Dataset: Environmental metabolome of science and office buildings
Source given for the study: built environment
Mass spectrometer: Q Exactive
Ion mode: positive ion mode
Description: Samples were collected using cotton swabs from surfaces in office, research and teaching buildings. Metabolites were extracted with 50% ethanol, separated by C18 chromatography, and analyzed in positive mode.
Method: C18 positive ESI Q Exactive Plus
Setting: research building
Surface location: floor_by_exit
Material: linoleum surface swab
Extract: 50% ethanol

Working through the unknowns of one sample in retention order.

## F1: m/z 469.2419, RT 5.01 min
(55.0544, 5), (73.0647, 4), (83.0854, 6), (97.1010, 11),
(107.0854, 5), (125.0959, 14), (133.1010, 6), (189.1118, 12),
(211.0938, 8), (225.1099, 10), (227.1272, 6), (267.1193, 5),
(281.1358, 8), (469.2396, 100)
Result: Ion formula probably C22H38NaO9+.
Peak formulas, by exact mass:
  469.2396: precursor
  281.1358: C13H22NaO5+ (loss of C9H16O4)
  267.1193: C12H20NaO5+
  227.1272: C12H19O4+
  225.1099: C10H18NaO4+
  211.0938: C9H16NaO4+
  189.1118: C9H17O4+
  133.1010: C10H13+
  125.0959: C8H13O+
  107.0854: C8H11+
  97.1010: C7H13+
  83.0854: C6H11+
  73.0647: C4H9O+
  55.0544: C4H7+

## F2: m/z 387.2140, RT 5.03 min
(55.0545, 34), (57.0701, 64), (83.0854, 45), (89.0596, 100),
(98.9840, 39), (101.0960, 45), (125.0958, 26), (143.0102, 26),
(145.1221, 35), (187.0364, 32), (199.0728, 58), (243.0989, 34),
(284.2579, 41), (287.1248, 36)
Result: Ion formula probably C16H36O8P+.
Chance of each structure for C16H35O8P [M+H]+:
  bis[2-(2-butoxyethoxy)ethyl] hydrogen phosphate, CCCCOCCOCCOP(=O)(O)OCCOCCOCCCC 0.34
  CCCCOCCOP(=O)(OCCOCCO)OCCOCCCC (in silico) 0.04
  something else 0.62
Peak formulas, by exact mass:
  287.1248: C10H24O7P+ (loss of C6H12O)
  243.0989: C8H20O6P+ (loss of C8H16O2)
  199.0728: C6H16O5P+ (loss of C10H20O3)
  187.0364: C4H12O6P+
  145.1221: C8H17O2+
  143.0102: C2H8O5P+
  125.0958: C8H13O+
  101.0960: C6H13O+
  98.9840: H4O4P+
  89.0596: C4H9O2+
  83.0854: C6H11+
  57.0701: C4H9+
  55.0545: C4H7+

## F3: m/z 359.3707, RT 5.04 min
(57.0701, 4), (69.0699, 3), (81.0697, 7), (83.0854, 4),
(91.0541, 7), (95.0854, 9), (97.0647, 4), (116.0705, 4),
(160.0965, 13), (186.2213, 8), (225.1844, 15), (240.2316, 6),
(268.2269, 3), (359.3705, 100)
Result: Small ions: 116.0705 C5H10NO2+, 97.0647 C6H9O+, 95.0854 C7H11+, 91.0541 C7H7+, 83.0854 C6H11+, 81.0697 C6H9+, 69.0699 C5H9+, 57.0701 C4H9+.

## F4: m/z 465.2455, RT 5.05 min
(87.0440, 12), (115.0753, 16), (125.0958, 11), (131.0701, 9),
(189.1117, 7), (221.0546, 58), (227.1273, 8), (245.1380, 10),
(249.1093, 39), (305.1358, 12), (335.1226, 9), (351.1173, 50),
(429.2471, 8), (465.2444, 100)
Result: Likely formula C23H38O8 ([M+Na]+, ion C23H38NaO8+). This ion alone may not settle the call.
Peak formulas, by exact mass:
  465.2444: precursor
  429.2471: C22H37O8+ (loss of CHNa)
  305.1358: C15H22NaO5+ (loss of C8H16O3)
  249.1093: C12H18NaO4+
  245.1380: C12H21O5+
  227.1273: C12H19O4+
  189.1117: C9H17O4+
  131.0701: C6H11O3+
  125.0958: C8H13O+
  115.0753: C6H11O2+
  87.0440: C4H7O2+

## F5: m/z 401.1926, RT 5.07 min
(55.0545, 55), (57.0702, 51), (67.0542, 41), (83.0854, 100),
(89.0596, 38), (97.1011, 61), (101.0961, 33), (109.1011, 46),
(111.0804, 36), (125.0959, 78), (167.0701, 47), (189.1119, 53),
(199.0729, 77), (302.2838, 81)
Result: Small ions: 125.0959 C8H13O+, 111.0804 C7H11O+, 109.1011 C8H13+, 101.0961 C6H13O+, 97.1011 C7H13+, 89.0596 C4H9O2+, 83.0854 C6H11+, 67.0542 C5H7+, 57.0702 C4H9+, 55.0545 C4H7+.

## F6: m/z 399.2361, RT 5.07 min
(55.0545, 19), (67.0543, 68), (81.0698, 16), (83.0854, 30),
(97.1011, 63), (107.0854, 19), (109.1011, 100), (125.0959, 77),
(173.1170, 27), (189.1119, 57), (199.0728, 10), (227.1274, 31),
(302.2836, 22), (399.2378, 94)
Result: Likely formula C21H34O7 ([M+H]+, ion C21H35O7+).
Peak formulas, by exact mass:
  399.2378: precursor
  227.1274: C12H19O4+ (loss of C9H16O3)
  189.1119: C9H17O4+
  173.1170: C9H17O3+
  125.0959: C8H13O+
  109.1011: C8H13+
  107.0854: C8H11+
  97.1011: C7H13+
  83.0854: C6H11+
  81.0698: C6H9+
  67.0543: C5H7+
  55.0545: C4H7+

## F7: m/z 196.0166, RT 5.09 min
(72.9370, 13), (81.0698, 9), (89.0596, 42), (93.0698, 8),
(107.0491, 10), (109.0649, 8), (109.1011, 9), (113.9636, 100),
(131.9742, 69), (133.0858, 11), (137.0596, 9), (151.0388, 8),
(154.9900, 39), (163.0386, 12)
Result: Probably not a sample metabolite as such: iron adduct ion, FeC6H10N3O+.

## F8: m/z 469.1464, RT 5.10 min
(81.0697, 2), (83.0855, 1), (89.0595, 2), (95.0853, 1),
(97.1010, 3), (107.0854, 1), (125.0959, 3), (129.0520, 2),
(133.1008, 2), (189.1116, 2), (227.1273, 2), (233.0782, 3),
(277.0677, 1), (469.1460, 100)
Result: Likely formula C23H26O9 ([M+Na]+, ion C23H26NaO9+).
Peak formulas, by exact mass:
  469.1460: precursor
  277.0677: C12H14NaO6+ (loss of C11H12O3)
  233.0782: C11H14NaO4+
  227.1273: C12H19O4+
  189.1116: C9H17O4+
  133.1008: C10H13+
  129.0520: C4H10NaO3+
  125.0959: C8H13O+
  107.0854: C8H11+
  97.1010: C7H13+
  95.0853: C7H11+
  89.0595: C4H9O2+
  83.0855: C6H11+
  81.0697: C6H9+

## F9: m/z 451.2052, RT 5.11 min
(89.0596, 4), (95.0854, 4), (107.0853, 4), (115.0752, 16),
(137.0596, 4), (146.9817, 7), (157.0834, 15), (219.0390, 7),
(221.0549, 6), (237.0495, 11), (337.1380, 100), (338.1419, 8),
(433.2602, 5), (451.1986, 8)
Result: Ion formula probably C18H37NaO9P+. This scan alone may not settle the call.
Peak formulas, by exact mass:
  337.1380: C12H27NaO7P+ (loss of C6H10O2)
  237.0495: C6H15NaO6P+
  221.0549: C6H15NaO5P+
  219.0390: C6H13NaO5P+
  157.0834: C6H14NaO3+
  146.9817: C2H5NaO4P+
  137.0596: C8H9O2+
  115.0752: C6H11O2+
  95.0854: C7H11+

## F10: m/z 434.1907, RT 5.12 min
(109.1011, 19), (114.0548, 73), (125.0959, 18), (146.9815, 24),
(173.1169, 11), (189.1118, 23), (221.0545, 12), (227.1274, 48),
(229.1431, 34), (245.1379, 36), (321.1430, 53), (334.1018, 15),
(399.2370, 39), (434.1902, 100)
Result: Tentative formulas, best first: C17H34NNaO8P+ (score 0.15, explains 93%). Small ions: 173.1169 C9H17O3+, 125.0959 C8H13O+, 114.0548 C5H8NO2+, 109.1011 C8H13+.

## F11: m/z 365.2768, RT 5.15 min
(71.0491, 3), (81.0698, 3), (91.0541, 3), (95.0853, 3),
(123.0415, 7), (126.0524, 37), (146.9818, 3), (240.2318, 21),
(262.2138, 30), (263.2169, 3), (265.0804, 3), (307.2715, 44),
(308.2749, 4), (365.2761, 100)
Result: [M+Na]+ of C19H38N2O3; probably Lauramidopropyl betaine, CCCCCCCCCCCC(=O)NCCC[N+](C)(C)CC(=O)[O-] or a near isomer.
Chance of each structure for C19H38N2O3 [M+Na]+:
  Lauramidopropyl betaine, CCCCCCCCCCCC(=O)NCCC[N+](C)(C)CC(=O)[O-] 0.84
  something else 0.16
Peak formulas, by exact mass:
  365.2761: precursor
  307.2715: C17H36N2NaO+ (loss of C2H2O2)
  262.2138: C15H29NNaO+ (loss of C4H9NO2)
  240.2318: C15H30NO+ (loss of C4H8NNaO2)
  126.0524: C4H9NNaO2+
  123.0415: C5H8NaO2+
  95.0853: C7H11+
  91.0541: C7H7+
  81.0698: C6H9+
  71.0491: C4H7O+

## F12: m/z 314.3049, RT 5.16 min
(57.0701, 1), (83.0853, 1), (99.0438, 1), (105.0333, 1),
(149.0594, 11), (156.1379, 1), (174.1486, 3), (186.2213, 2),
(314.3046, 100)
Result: Likely formula C19H40NO2 ([M]+, ion C19H40NO2+).

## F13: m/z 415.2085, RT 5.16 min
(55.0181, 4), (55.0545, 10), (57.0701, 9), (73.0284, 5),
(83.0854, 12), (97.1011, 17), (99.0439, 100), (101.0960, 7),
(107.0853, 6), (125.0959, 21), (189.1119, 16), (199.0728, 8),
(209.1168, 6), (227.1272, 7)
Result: Tentative formulas, best first: C17H36O9P+ (score 0.20, explains 94%); C22H32NaO6+ (score 0.10, explains 94%). Small ions: 125.0959 C8H13O+, 107.0853 C8H11+, 101.0960 C6H13O+, 99.0439 C5H7O2+, 97.1011 C7H13+, 83.0854 C6H11+, 57.0701 C4H9+, 55.0545 C4H7+.

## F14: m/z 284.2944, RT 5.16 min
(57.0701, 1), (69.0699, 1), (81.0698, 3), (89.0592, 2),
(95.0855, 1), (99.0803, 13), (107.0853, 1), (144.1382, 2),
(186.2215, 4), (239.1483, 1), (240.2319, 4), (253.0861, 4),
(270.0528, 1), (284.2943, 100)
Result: Likely formula C18H38NO ([M]+, ion C18H38NO+).
Chance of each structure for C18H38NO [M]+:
  CCCCCCCCCC[N+](C)(C)CCCCC(C)=O (in silico) 0.21
  something else 0.79
Peak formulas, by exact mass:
  284.2943: precursor
  240.2319: C15H30NO+ (loss of C3H8)
  186.2215: C12H28N+ (loss of C6H10O)
  144.1382: C8H18NO+ (loss of C10H20)
  107.0853: C8H11+ (loss of C10H27NO)
  99.0803: C6H11O+ (loss of C12H27N)
  95.0855: C7H11+ (loss of C11H27NO)
  81.0698: C6H9+
  69.0699: C5H9+
  57.0701: C4H9+

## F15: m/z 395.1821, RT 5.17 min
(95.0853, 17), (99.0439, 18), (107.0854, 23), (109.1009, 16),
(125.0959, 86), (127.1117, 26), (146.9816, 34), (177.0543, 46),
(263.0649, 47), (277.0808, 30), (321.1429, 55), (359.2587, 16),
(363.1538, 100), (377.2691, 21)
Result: Small ions: 127.1117 C8H15O+, 125.0959 C8H13O+, 109.1009 C8H13+, 107.0854 C8H11+, 99.0439 C5H7O2+, 95.0853 C7H11+.

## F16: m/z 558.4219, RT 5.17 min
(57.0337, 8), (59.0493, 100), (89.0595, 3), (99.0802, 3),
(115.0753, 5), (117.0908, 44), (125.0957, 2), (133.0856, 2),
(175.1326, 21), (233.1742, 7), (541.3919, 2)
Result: [M+NH4]+ of C27H56O10, probably PPG (9), CC(O)COC(C)COC(C)COC(C)COC(C)COC(C)COC(C)COC(C)COC(C)CO.
Chance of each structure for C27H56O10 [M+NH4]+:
  PPG (9), CC(O)COC(C)COC(C)COC(C)COC(C)COC(C)COC(C)COC(C)COC(C)CO 0.89
  something else 0.11
Peak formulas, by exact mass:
  233.1742: C12H25O4+
  175.1326: C9H19O3+
  117.0908: C6H13O2+
  115.0753: C6H11O2+
  59.0493: C3H7O+
  57.0337: C3H5O+

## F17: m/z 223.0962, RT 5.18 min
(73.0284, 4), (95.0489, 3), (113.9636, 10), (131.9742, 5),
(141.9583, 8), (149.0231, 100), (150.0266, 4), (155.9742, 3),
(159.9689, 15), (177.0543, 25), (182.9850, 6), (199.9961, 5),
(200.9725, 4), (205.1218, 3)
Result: [M+H]+ of C12H14O4; best candidate, uncertain: Diethyl phthalate, CCOC(=O)c1ccccc1C(=O)OCC.
Chance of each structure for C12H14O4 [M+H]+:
  Diethyl phthalate, CCOC(=O)c1ccccc1C(=O)OCC 0.53
  3,3-diethoxy-2-benzofuran-1-one, CCOC1(OCC)OC(=O)c2ccccc21 0.04
  2,2-diethoxy-1-benzofuran-3-one, CCOC1(OCC)Oc2ccccc2C1=O 0.03
  something else 0.40
Peak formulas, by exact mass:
  177.0543: C10H9O3+ (loss of C2H6O)
  149.0231: C8H5O3+ (loss of C4H10O)

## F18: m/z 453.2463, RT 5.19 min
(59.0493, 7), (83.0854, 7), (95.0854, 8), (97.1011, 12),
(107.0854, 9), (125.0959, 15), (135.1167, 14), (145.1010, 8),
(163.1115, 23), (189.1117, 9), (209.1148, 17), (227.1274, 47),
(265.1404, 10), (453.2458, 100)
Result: Ion formula probably C24H37O8+. This ion alone may not settle the call.
Peak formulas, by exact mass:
  453.2458: precursor
  227.1274: C12H19O4+
  189.1117: C9H17O4+
  163.1115: C11H15O+
  145.1010: C11H13+
  135.1167: C10H15+
  125.0959: C8H13O+
  107.0854: C8H11+
  97.1011: C7H13+
  95.0854: C7H11+
  83.0854: C6H11+
  59.0493: C3H7O+

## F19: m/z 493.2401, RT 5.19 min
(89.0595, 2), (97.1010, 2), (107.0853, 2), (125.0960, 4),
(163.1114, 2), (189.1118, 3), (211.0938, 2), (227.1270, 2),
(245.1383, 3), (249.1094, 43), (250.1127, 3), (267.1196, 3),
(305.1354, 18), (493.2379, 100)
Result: Likely formula C24H38O9 ([M+Na]+, ion C24H38NaO9+).
Peak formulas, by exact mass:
  493.2379: precursor
  305.1354: C15H22NaO5+ (loss of C9H16O4)
  267.1196: C12H20NaO5+
  249.1094: C12H18NaO4+
  245.1383: C12H21O5+
  227.1270: C12H19O4+
  211.0938: C9H16NaO4+
  189.1118: C9H17O4+
  163.1114: C11H15O+
  125.0960: C8H13O+
  97.1010: C7H13+

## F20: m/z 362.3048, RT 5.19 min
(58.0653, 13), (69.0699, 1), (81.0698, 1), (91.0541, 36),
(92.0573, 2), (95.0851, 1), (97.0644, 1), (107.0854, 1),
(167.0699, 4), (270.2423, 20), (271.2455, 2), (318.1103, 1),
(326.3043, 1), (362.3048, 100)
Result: [M]+ of C23H40NO2; a weak lead is C[N+](C)(CCCCCCCCCCCCCC(=O)O)Cc1ccccc1 or something close to it. Likely class: Benzene and substituted derivatives.
Chance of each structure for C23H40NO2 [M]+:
  C[N+](C)(CCCCCCCCCCCCCC(=O)O)Cc1ccccc1 0.62
  something else 0.38
Peak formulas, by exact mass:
  362.3048: precursor
  270.2423: C16H32NO2+ (loss of C7H8)
  91.0541: C7H7+
  58.0653: C3H8N+

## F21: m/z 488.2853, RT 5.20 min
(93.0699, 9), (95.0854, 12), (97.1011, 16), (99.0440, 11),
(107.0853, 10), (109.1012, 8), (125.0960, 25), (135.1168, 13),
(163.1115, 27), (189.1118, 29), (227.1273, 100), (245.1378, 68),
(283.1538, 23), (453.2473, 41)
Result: Ion formula probably C24H42NO9+. This ion alone may not settle the call.
Peak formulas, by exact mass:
  453.2473: C24H37O8+ (loss of H2O + NH3)
  283.1538: C15H23O5+
  245.1378: C12H21O5+
  227.1273: C12H19O4+
  189.1118: C9H17O4+
  163.1115: C11H15O+
  135.1168: C10H15+
  125.0960: C8H13O+
  109.1012: C8H13+
  107.0853: C8H11+
  99.0440: C5H7O2+
  97.1011: C7H13+
  95.0854: C7H11+
  93.0699: C7H9+

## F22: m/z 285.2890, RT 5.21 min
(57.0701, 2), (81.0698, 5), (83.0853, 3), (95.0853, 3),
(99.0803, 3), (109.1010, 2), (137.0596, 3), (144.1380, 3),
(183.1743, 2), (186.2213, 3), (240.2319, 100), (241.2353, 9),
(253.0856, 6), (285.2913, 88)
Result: [M+H]+ of C17H36N2O; probably N-[3-(Dimethylamino)propyl]dodecanamide, CCCCCCCCCCCC(=O)NCCCN(C)C or a near isomer. Likely class: Fatty Acyls.
Chance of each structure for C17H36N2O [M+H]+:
  N-[3-(Dimethylamino)propyl]dodecanamide, CCCCCCCCCCCC(=O)NCCCN(C)C 0.87
  something else 0.13
Peak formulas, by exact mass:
  285.2913: precursor
  240.2319: C15H30NO+ (loss of C2H7N)
  81.0698: C6H9+

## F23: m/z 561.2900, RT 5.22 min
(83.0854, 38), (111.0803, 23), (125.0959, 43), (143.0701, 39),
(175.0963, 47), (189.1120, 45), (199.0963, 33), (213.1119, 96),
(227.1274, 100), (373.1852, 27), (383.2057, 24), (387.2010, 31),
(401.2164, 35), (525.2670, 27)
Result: Ion formula probably C27H45O12+.
Peak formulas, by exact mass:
  525.2670: C27H41O10+ (loss of 2 H2O)
  401.2164: C20H33O8+ (loss of C7H12O4)
  387.2010: C19H31O8+ (loss of C8H14O4)
  383.2057: C20H31O7+ (loss of C7H14O5)
  373.1852: C18H29O8+ (loss of C9H16O4)
  227.1274: C12H19O4+
  213.1119: C11H17O4+
  199.0963: C10H15O4+
  189.1120: C9H17O4+
  175.0963: C8H15O4+
  143.0701: C7H11O3+
  125.0959: C8H13O+
  111.0803: C7H11O+
  83.0854: C6H11+

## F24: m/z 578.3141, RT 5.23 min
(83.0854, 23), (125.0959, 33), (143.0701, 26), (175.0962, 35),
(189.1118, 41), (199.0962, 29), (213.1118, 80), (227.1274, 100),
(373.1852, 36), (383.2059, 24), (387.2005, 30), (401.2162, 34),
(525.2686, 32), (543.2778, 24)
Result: Ion formula probably C27H48NO12+.
Peak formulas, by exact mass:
  543.2778: C27H43O11+ (loss of H2O + NH3)
  525.2686: C27H41O10+ (loss of 2 H2O + NH3)
  401.2162: C20H33O8+ (loss of C7H15NO4)
  387.2005: C19H31O8+ (loss of C8H17NO4)
  383.2059: C20H31O7+ (loss of C7H17NO5)
  373.1852: C18H29O8+
  227.1274: C12H19O4+
  213.1118: C11H17O4+
  199.0962: C10H15O4+
  189.1118: C9H17O4+
  175.0962: C8H15O4+
  143.0701: C7H11O3+
  125.0959: C8H13O+
  83.0854: C6H11+

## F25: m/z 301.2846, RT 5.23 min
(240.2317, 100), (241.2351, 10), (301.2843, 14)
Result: [M+H]+ of C17H36N2O2; probably lauramidopropyl dimethylamine oxide, CCCCCCCCCCCC(=O)NCCC[N+](C)(C)[O-] or a near isomer. Likely class: Fatty Acyls.
Chance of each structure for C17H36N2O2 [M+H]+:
  lauramidopropyl dimethylamine oxide, CCCCCCCCCCCC(=O)NCCC[N+](C)(C)[O-] 0.76
  something else 0.24
Peak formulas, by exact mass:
  301.2843: precursor
  240.2317: C15H30NO+ (loss of C2H7NO)

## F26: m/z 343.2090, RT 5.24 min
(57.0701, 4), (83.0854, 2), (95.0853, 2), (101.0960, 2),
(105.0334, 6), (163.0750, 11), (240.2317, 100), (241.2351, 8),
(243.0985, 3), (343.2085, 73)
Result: Ion formula probably C16H32NaO6+. This ion alone may not settle the call.

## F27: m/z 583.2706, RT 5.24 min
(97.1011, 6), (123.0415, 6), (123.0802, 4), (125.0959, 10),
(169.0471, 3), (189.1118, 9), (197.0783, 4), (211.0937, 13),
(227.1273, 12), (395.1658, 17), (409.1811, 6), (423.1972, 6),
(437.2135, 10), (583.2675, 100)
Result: Tentative formulas, best first: C27H44NaO12+ (score 0.08, explains 95%). Precursor loses C6H10O4 to 437.2135. Small ions: 125.0959 C8H13O+, 123.0802 C8H11O+, 97.1011 C7H13+.

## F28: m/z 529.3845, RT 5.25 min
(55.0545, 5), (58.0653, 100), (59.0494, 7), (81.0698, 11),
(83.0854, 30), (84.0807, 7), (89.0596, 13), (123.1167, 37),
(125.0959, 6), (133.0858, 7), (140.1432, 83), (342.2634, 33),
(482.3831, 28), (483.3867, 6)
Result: Likely formula C28H52N2O7 ([M+H]+, ion C28H53N2O7+).
Peak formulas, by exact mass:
  342.2634: C19H36NO4+ (loss of C9H17NO3)
  140.1432: C9H18N+
  125.0959: C8H13O+
  123.1167: C9H15+
  84.0807: C5H10N+
  83.0854: C6H11+
  81.0698: C6H9+
  59.0494: C3H7O+
  58.0653: C3H8N+
  55.0545: C4H7+

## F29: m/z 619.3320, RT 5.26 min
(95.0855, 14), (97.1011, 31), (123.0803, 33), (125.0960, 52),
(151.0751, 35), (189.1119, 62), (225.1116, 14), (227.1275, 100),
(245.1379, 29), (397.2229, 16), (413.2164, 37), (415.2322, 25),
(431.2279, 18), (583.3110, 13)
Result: Ion formula probably C30H51O13+.
Peak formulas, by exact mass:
  583.3110: C30H47O11+ (loss of 2 H2O)
  431.2279: C21H35O9+ (loss of C9H16O4)
  415.2322: C21H35O8+
  413.2164: C21H33O8+
  245.1379: C12H21O5+
  227.1275: C12H19O4+
  225.1116: C12H17O4+
  189.1119: C9H17O4+
  151.0751: C9H11O2+
  125.0960: C8H13O+
  123.0803: C8H11O+
  97.1011: C7H13+
  95.0855: C7H11+
